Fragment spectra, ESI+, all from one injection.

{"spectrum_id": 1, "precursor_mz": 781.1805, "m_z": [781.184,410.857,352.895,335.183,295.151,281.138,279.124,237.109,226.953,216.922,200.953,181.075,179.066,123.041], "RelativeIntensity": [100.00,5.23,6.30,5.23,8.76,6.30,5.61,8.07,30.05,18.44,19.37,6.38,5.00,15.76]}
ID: Likely siloxane background ion. A better scan would help confirm this. RT 10.7 min.

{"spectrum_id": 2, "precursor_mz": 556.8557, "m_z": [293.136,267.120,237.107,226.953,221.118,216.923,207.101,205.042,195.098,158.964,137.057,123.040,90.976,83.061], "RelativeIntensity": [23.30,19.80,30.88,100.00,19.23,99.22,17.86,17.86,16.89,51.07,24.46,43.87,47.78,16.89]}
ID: Likely inorganic or metal-containing ion. A better scan would help confirm this. RT 10.9 min.

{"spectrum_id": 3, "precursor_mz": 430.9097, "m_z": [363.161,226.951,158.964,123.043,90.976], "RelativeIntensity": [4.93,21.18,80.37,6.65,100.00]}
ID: Likely inorganic or metal-containing ion. RT 10.9 min.

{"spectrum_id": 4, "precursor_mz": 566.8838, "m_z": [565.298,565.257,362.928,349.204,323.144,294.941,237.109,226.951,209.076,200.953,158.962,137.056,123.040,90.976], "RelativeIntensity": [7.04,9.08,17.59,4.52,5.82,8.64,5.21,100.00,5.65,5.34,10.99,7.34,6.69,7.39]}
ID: Likely inorganic or metal-containing ion. A better scan would help confirm this. RT 10.9 min.

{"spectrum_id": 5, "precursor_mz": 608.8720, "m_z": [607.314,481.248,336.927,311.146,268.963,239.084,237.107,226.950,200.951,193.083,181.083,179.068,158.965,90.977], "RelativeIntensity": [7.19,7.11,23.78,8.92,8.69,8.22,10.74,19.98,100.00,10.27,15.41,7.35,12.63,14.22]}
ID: Likely inorganic or metal-containing ion. A better scan would help confirm this. RT 11.1 min.

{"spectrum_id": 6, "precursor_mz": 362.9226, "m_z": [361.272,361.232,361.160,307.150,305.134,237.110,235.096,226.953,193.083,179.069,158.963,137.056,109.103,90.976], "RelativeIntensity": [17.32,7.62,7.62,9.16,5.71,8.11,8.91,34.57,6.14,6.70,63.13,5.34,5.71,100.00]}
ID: Likely inorganic or metal-containing ion. RT 11.2 min.

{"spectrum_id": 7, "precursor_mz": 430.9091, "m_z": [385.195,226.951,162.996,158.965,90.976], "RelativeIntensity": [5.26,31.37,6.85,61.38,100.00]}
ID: Likely inorganic or metal-containing ion. RT 11.4 min.

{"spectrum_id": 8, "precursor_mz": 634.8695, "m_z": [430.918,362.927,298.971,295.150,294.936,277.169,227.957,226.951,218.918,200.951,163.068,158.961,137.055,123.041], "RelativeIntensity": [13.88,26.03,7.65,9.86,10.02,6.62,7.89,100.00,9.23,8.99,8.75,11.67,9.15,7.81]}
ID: Likely inorganic or metal-containing ion. A better scan would help confirm this. RT 11.4 min.

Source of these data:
Sample origin: Homo sapiens
Mass spectrometer: maXis
Material: feces
Clinical group: ulcerative colitis
Dataset: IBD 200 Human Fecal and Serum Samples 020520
